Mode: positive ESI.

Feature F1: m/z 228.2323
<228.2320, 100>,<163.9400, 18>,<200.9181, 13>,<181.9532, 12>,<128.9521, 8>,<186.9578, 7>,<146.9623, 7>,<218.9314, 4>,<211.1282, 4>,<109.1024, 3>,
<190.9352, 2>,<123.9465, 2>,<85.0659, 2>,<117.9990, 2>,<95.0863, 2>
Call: Reads as inorganic or metal-containing ion. Confidence 0.80. RT 0.8 min.

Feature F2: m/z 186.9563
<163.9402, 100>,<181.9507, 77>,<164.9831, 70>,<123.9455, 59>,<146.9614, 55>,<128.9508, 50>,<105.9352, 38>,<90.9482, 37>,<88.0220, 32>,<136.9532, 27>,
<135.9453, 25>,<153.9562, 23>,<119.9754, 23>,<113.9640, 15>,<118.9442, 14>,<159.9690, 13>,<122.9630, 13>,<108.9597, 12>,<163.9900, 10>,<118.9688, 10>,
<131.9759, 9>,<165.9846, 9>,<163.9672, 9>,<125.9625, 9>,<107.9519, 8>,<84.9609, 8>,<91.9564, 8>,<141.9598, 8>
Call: Reads as inorganic or metal-containing ion. Confidence 0.80. RT 0.8 min.

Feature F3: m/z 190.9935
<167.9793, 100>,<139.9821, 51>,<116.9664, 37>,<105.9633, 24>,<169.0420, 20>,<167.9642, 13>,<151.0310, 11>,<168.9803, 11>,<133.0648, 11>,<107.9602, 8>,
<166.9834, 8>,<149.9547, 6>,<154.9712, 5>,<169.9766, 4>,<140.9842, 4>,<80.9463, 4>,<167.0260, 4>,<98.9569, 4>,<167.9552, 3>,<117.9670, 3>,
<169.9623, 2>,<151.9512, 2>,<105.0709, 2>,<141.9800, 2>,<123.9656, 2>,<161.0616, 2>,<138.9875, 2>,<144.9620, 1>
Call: Reads as inorganic or metal-containing ion. Confidence 0.80. RT 0.8 min.

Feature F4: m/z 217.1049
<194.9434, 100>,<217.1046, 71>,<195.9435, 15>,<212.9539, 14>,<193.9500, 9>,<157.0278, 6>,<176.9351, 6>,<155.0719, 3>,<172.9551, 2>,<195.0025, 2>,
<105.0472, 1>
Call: Reads as inorganic or metal-containing ion. Confidence 0.80. RT 0.7 min.

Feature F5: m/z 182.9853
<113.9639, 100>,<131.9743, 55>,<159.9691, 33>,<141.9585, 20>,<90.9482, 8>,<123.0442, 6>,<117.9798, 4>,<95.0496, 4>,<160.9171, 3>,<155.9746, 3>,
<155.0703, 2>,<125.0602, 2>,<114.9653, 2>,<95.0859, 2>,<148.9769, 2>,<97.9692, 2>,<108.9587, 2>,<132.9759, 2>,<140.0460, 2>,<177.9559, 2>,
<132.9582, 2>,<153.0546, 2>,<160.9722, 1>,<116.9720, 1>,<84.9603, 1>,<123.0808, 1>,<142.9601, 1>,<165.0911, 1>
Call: Reads as inorganic or metal-containing ion. Confidence 0.80. RT 0.7 min.

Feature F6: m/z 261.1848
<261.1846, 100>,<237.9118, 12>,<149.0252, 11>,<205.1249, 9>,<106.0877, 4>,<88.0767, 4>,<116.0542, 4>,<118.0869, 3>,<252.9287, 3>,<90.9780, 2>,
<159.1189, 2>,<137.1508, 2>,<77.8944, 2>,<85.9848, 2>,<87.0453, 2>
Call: Reads as inorganic or metal-containing ion. A better scan would help confirm this. Confidence 0.78. RT 0.7 min.

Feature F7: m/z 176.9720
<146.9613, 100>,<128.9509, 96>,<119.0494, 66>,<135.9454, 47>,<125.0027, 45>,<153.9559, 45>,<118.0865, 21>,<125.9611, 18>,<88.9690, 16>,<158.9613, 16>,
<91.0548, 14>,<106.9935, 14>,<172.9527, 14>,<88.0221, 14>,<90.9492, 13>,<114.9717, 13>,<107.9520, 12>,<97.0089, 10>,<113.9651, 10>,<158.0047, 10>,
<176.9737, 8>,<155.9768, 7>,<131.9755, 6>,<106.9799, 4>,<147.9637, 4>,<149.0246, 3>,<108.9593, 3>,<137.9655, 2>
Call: Reads as inorganic or metal-containing ion. Confidence 0.80. RT 0.9 min.

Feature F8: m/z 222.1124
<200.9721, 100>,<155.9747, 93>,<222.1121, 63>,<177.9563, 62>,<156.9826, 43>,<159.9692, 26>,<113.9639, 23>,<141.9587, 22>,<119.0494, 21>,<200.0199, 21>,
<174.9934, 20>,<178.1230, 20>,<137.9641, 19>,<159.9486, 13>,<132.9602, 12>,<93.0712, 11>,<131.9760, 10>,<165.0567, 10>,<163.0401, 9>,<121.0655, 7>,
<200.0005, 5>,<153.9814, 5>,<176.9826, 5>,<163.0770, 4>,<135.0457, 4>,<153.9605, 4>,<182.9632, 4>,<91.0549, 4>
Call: Composition C12H16NO3+; not identified further. A better scan would help confirm this. Some main peaks are unassigned, so the spectrum may be mixed. RT 0.9 min.

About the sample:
Listed for the study as a whole: Homo sapiens, environmental samples
Acquired on: Orbitrap (Q-Exactive)
Study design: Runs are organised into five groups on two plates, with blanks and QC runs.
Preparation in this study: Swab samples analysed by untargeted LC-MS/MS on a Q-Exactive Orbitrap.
This injection: material: swab
